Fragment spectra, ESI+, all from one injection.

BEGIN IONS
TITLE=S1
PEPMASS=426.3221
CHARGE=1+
355.2635 100 C24H35O2+ (loss of H9NO3)
159.1168 53 C12H15+
95.0855 51 C7H11+
173.1324 40 C13H17+
81.0700 38 C6H9+
107.0856 37 C8H11+
145.1014 36 C11H13+
337.2526 36 C24H33O+ (loss of H11NO4)
187.1483 35 C14H19+
161.1325 35 C12H17+
119.0855 34 C9H11+
373.2738 33 C24H37O3+ (loss of 2 H2O + NH3)
133.1011 32 C10H13+
147.1168 31 C11H15+
121.1011 30 C9H13+
93.0699 22 C7H9+
163.1481 22 C12H19+
135.1166 22 C10H15+
109.1011 22 C8H13+
175.1479 21 C13H19+
105.0697 19 C8H9+
131.0858 19 C10H11+
149.1328 18 C11H17+
189.1633 17 C14H21+
213.1634 17 C16H21+
201.1638 16 C15H21+
185.1324 16 C14H17+
171.1166 15 C13H15+
193.1227 14 C12H17O2+
157.1013 14 C12H13+
67.0547 13 C5H7+
69.0704 13 C5H9+
177.1275 13 C12H17O+
123.0804 12 C8H11O+
188.1523 12
356.2658 12
END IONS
[M+NH4]+ of C24H40O5, probably Muricholic acid, CC(CCC(=O)O)C1CCC2C3C(O)C(O)C4CC(O)CCC4(C)C3CCC12C. Likely class: Steroids and steroid derivatives. It comes off at 273 s.
Structure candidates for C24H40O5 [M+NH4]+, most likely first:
- Muricholic acid, CC(CCC(=O)O)C1CCC2C3C(O)C(O)C4CC(O)CCC4(C)C3CCC12C 0.71
- CC(CCC(=O)O)C1CCC2C3C(O)CC4CC(O)CCC4(C)C3C(O)CC12C 0.05
- not listed 0.24

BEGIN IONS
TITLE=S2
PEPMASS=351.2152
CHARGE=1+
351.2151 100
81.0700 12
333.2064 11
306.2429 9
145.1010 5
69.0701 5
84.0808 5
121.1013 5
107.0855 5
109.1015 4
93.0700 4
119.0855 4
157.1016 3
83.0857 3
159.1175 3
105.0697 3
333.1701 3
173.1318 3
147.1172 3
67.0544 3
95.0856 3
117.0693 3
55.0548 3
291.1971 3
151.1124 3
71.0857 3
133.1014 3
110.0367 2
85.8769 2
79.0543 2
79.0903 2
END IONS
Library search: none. Formula: undetermined. Small ions: 173.1318 C13H17+, 159.1175 C12H15+, 157.1016 C12H13+, 147.1172 C11H15+, 145.1010 C11H13+, 133.1014 C10H13+, 121.1013 C9H13+, 119.0855 C9H11+, 117.0693 C9H9+, 109.1015 C8H13+, 107.0855 C8H11+, 105.0697 C8H9+, 95.0856 C7H11+, 93.0700 C7H9+, 84.0808 C5H10N+, 83.0857 C6H11+, 81.0700 C6H9+, 79.0543 C6H7+, 71.0857 C5H11+, 69.0701 C5H9+, 67.0544 C5H7+, 55.0548 C4H7+. It comes off at 275 s.

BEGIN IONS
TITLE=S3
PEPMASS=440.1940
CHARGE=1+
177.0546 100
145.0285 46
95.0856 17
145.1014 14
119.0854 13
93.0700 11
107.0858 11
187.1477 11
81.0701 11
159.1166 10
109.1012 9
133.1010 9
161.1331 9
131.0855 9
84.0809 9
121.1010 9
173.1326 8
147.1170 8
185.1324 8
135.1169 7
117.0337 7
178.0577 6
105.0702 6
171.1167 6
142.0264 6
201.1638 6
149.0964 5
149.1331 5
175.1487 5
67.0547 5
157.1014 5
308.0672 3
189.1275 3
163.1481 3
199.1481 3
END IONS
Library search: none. Candidate ion formulas, none certain: C18H34NO9S+, score 0.49. Small ions: 173.1326 C13H17+, 171.1167 C13H15+, 161.1331 C12H17+, 159.1166 C12H15+, 149.1331 C11H17+, 149.0964 C10H13O+, 147.1170 C11H15+, 145.1014 C11H13+, 135.1169 C10H15+, 133.1010 C10H13+, 131.0855 C10H11+, 121.1010 C9H13+, 119.0854 C9H11+, 109.1012 C8H13+, 107.0858 C8H11+, 105.0702 C8H9+, 95.0856 C7H11+, 93.0700 C7H9+, 84.0809 C5H10N+, 81.0701 C6H9+. It comes off at 270 s.

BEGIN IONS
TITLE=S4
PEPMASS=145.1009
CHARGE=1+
145.1012 100 C11H13+ precursor
122.0192 29
117.0699 18 C9H9+ (loss of C2H4)
105.0699 13 C8H9+ (loss of C3H4)
130.0781 9 C10H10+•
91.0542 6 C7H7+ (loss of C4H6)
129.0703 4 C10H9+ (loss of CH4)
121.9661 4
143.0859 4
97.0076 2
103.0541 2 C8H7+ (loss of C3H6)
115.0542 2 C9H7+ (loss of C2H6)
116.0622 1
128.0620 1
67.0546 1
END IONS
Ion formula C11H13+; adduct and structure open. It comes off at 271 s.
Structure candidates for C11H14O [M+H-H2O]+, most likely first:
- 4-methyl-1,2,3,4-tetrahydronaphthalen-1-ol, CC1CCC(O)c2ccccc21 0.04
- 1-methyl-3,4-dihydro-2H-naphthalen-1-ol, CC1(O)CCCc2ccccc21 0.04
- 2,2-dimethyl-1,3-dihydroinden-1-ol, CC1(C)Cc2ccccc2C1O 0.03
- not listed 0.89

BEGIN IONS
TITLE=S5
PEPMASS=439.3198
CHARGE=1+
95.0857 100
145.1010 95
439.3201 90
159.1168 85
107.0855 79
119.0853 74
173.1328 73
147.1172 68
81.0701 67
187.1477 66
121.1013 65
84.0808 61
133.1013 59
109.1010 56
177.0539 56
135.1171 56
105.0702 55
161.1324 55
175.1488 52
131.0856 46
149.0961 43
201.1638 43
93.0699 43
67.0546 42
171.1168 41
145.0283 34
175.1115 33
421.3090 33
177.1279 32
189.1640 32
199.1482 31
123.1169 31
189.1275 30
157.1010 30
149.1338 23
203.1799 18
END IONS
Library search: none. Formula: undetermined. Precursor loses H2O to 421.3090. Small ions: 173.1328 C13H17+, 171.1168 C13H15+, 161.1324 C12H17+, 159.1168 C12H15+, 157.1010 C12H13+, 149.0961 C10H13O+, 147.1172 C11H15+, 145.1010 C11H13+, 135.1171 C10H15+, 133.1013 C10H13+, 131.0856 C10H11+, 123.1169 C9H15+, 121.1013 C9H13+, 119.0853 C9H11+, 109.1010 C8H13+, 107.0855 C8H11+, 105.0702 C8H9+, 95.0857 C7H11+, 93.0699 C7H9+, 84.0808 C5H10N+, 81.0701 C6H9+, 67.0546 C5H7+. It comes off at 272 s.

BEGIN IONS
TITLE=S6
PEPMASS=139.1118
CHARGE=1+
56.9653 100
139.1118 52 C9H15O+ precursor
93.0699 25 C7H9+ (loss of C2H6O)
74.0967 24
95.0856 20 C7H11+ (loss of C2H4O)
69.0702 20 C5H9+ (loss of C4H6O)
121.1012 19 C9H13+ (loss of H2O)
81.0701 16 C6H9+ (loss of C3H6O)
97.0648 14 C6H9O+ (loss of C3H6)
83.0493 12 C5H7O+ (loss of C4H8)
79.0545 10 C6H7+ (loss of C3H8O)
116.9726 10
55.0548 9 C4H7+ (loss of C5H8O)
72.9374 8
67.0546 8 C5H7+ (loss of C4H8O)
113.9636 6
97.9914 6
90.9477 5
55.0183 3
116.0018 3
69.0339 3
71.0496 3
114.0891 3
END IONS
Ion formula C9H15O+; adduct and structure open. It comes off at 275 s.
Structure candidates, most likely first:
- Trans,cis-2,6-Nonadienal, CCC=CCCC=CC=O as [M+H]+ 0.05
- 4-Hydroxynonenal, CCCCCC(O)C=CC=O as [M+H-H2O]+ 0.05
- 2-prop-2-enylcyclohexan-1-one, C=CCC1CCCCC1=O as [M+H]+ 0.03
- not listed 0.87

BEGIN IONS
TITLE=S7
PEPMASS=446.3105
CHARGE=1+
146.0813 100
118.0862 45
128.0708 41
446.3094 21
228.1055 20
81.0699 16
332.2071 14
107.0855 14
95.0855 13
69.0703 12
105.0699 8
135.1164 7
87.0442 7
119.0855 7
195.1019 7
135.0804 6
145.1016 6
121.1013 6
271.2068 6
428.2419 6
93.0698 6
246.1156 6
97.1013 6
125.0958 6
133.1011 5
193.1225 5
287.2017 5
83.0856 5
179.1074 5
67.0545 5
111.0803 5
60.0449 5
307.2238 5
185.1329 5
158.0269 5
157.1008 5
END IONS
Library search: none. Candidate ion formulas, none certain: C23H44NO7+, score 0.67. If C23H44NO7+: fragment formulas: 332.2071 C16H30NO6+, 195.1019 C11H15O3+, 193.1225 C12H17O2+, 185.1329 C14H17+, 179.1074 C11H15O2+, 157.1008 C12H13+, 146.0813 C6H12NO3+, 145.1016 C11H13+, 135.1164 C10H15+, 135.0804 C9H11O+, 133.1011 C10H13+, 128.0708 C6H10NO2+, 125.0958 C8H13O+, 121.1013 C9H13+, 119.0855 C9H11+, 118.0862 C5H12NO2+, 111.0803 C7H11O+, 107.0855 C8H11+, 105.0699 C8H9+, 97.1013 C7H13+, 95.0855 C7H11+, 93.0698 C7H9+, 87.0442 C4H7O2+, 83.0856 C6H11+, 81.0699 C6H9+, 69.0703 C5H9+, 67.0545 C5H7+, 60.0449 C2H6NO+. It comes off at 272 s.

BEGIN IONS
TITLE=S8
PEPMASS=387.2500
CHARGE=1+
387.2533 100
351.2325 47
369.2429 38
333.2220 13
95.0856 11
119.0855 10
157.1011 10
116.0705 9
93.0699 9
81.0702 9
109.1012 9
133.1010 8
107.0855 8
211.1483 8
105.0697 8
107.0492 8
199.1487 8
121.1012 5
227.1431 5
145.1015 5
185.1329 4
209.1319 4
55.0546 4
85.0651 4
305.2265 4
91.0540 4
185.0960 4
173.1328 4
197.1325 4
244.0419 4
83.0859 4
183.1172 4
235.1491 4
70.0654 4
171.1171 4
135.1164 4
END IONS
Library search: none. Formula: undetermined. Small ions: 173.1328 C13H17+, 171.1171 C13H15+, 157.1011 C12H13+, 145.1015 C11H13+, 135.1164 C10H15+, 133.1010 C10H13+, 121.1012 C9H13+, 119.0855 C9H11+, 116.0705 C5H10NO2+, 109.1012 C8H13+, 107.0855 C8H11+, 107.0492 C7H7O+, 105.0697 C8H9+, 95.0856 C7H11+, 93.0699 C7H9+, 91.0540 C7H7+, 85.0651 C5H9O+, 83.0859 C6H11+, 81.0702 C6H9+, 70.0654 C4H8N+, 55.0546 C4H7+. It comes off at 268 s.

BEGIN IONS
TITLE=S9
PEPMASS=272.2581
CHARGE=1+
272.2583 100 C16H34NO2+ precursor
87.0442 26 C4H7O2+
186.2217 23 C12H28N+ (loss of C4H6O2)
132.1017 2 C6H14NO2+
145.1013 1
131.0854 1
57.0704 1 C4H9+
255.2116 1
255.1752 1
END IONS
[M]+ of C16H34NO2; probably 3-carboxypropyl-decyl-dimethylazanium, CCCCCCCCCC[N+](C)(C)CCCC(=O)O or a near isomer. Likely class: Fatty Acyls. It comes off at 275 s.
Structure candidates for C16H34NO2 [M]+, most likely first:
- 3-carboxypropyl-decyl-dimethylazanium, CCCCCCCCCC[N+](C)(C)CCCC(=O)O 0.76
- not listed 0.24

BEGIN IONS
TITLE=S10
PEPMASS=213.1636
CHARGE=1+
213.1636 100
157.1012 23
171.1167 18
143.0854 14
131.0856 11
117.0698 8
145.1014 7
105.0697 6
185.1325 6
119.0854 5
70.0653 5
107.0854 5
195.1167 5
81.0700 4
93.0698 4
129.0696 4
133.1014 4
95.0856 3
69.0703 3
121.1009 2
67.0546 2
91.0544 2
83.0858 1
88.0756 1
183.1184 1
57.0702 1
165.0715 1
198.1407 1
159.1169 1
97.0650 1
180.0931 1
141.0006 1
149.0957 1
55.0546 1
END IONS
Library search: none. Formula: undetermined. Precursor loses C2H4 to 185.1325, C3H6 to 171.1167, C4H8 to 157.1012, C5H8 to 145.1014. Small ions: 171.1167 C13H15+, 157.1012 C12H13+, 145.1014 C11H13+, 143.0854 C11H11+, 133.1014 C10H13+, 131.0856 C10H11+, 129.0696 C10H9+, 121.1009 C9H13+, 119.0854 C9H11+, 117.0698 C9H9+, 107.0854 C8H11+, 105.0697 C8H9+, 95.0856 C7H11+, 93.0698 C7H9+, 91.0544 C7H7+, 83.0858 C6H11+, 81.0700 C6H9+, 69.0703 C5H9+, 67.0546 C5H7+. It comes off at 271 s.

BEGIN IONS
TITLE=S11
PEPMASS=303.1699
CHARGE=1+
243.1492 100 C15H19N2O+ (loss of C2H4O2)
303.1690 92 C17H23N2O3+ precursor
180.1018 20 C10H14NO2+
166.0863 14 C9H12NO2+
124.0757 8 C7H10NO+
244.1528 7
148.0759 6 C9H10NO+
285.1585 5 C17H21N2O2+ (loss of H2O)
230.1410 5
287.1382 4
267.1489 3
END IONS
[M+H]+ of C17H22N2O3; a weak lead is CCC1=C(C)C(=O)NC1=Cc1[nH]c(C)c(CCC(=O)O)c1C or something close to it. Likely class: Tetrapyrroles and derivatives. It comes off at 272 s.
Structure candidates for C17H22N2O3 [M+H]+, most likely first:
- CCC1=C(C)C(=O)NC1=Cc1[nH]c(C)c(CCC(=O)O)c1C 0.29
- CCC1=C(CC)C(=Cc2[nH]cc(CCC(=O)O)c2C)NC1=O 0.05
- CCC1=C(C)C(=O)NC1=Cc1cc(C)c(CCCC(=O)O)[nH]1 0.04
- not listed 0.62

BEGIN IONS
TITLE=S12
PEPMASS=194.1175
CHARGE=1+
194.1175 100 C11H16NO2+ precursor
152.1070 93 C9H14NO+ (loss of C2H2O)
180.1019 56 C10H14NO2+ (loss of CH2)
135.0441 55 C8H7O2+ (loss of C3H9N)
58.0656 15 C3H8N+
133.1011 9 C10H13+ (loss of CH3NO2)
81.0701 6 C6H9+
93.0698 5 C7H9+
147.1168 5
135.1168 5 C10H15+ (loss of CHNO2)
119.0854 4 C9H11+ (loss of C2H5NO2)
71.9521 4
105.0698 4 C8H9+ (loss of C3H7NO2)
107.0854 4 C8H11+ (loss of C3H5NO2)
95.0856 4 C7H11+ (loss of C4H5NO2)
153.1103 4
91.0543 4
107.0492 3
81.0336 3
175.1479 3
121.1011 3
92.0496 3
181.1053 3
67.0545 3
END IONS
Ion formula probably C11H16NO2+. It comes off at 276 s.

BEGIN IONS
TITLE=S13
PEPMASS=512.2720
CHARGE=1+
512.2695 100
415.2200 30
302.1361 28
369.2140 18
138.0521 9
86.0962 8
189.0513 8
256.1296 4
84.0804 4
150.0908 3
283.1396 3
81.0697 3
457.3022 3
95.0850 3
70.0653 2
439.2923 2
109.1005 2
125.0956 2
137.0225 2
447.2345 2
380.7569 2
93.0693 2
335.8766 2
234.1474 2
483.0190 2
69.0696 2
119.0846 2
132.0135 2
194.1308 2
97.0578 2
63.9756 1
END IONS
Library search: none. Formula: undetermined. Small ions: 95.0850 C7H11+, 93.0693 C7H9+, 86.0962 C5H12N+, 84.0804 C5H10N+, 81.0697 C6H9+, 70.0653 C4H8N+, 69.0696 C5H9+. It comes off at 272 s.

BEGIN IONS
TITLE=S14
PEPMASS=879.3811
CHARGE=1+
177.0545 100 C10H9O3+
145.0286 24 C9H5O2+
439.1846 18 C24H27N2O6+
351.0844 15 C18H13N3O5+•
265.1531 13
308.0681 10
325.1068 10 C19H17O5+
291.1347 8 C15H19N2O4+
72.0811 7 C4H10N+
422.1602 7 C24H24NO6+
115.0866 4
END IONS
Ion formula probably C48H55N4O12+. It comes off at 269 s.

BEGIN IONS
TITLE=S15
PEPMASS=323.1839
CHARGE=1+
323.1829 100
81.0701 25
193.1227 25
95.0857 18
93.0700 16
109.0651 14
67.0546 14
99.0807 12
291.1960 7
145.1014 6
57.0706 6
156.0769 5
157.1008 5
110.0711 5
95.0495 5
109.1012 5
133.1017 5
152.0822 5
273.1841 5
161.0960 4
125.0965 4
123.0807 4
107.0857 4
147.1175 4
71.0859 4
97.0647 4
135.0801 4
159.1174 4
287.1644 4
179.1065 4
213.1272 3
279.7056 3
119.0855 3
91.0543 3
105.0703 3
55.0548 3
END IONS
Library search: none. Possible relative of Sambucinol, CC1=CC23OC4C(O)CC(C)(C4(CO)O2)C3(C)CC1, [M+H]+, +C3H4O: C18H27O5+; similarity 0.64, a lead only. Candidate ion formulas, none certain: C18H27O5+, score 0.18. Small ions: 159.1174 C12H15+, 157.1008 C12H13+, 156.0769 C6H10N3O2+, 145.1014 C11H13+, 133.1017 C10H13+, 125.0965 C8H13O+, 123.0807 C8H11O+, 119.0855 C9H11+, 109.1012 C8H13+, 109.0651 C7H9O+, 107.0857 C8H11+, 105.0703 C8H9+, 99.0807 C6H11O+, 97.0647 C6H9O+, 95.0857 C7H11+, 95.0495 C6H7O+, 93.0700 C7H9+, 91.0543 C7H7+, 81.0701 C6H9+, 71.0859 C5H11+, 67.0546 C5H7+, 55.0548 C4H7+. It comes off at 276 s.

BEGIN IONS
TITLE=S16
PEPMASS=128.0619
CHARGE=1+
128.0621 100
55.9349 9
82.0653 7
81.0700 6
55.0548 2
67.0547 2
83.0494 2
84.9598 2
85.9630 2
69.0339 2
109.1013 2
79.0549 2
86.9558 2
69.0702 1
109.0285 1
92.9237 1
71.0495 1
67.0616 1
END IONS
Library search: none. Formula: undetermined. Small ions: 67.0547 C5H7+. It comes off at 269 s.

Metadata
Organism or sample type: Mus musculus
MS platform: Q Exactive
This injection: sleep: ad libitum; treatment: BBS (control); method: C18 reverse phase, positive mode, Q Exactive; extract: methanol-water (1:1); time: post stress; material: stool; latitude and longitude as deposited: 42.06 N, 87.67 W; strain: C57BL/6N
Dataset: ONR Primary - Stool
Repository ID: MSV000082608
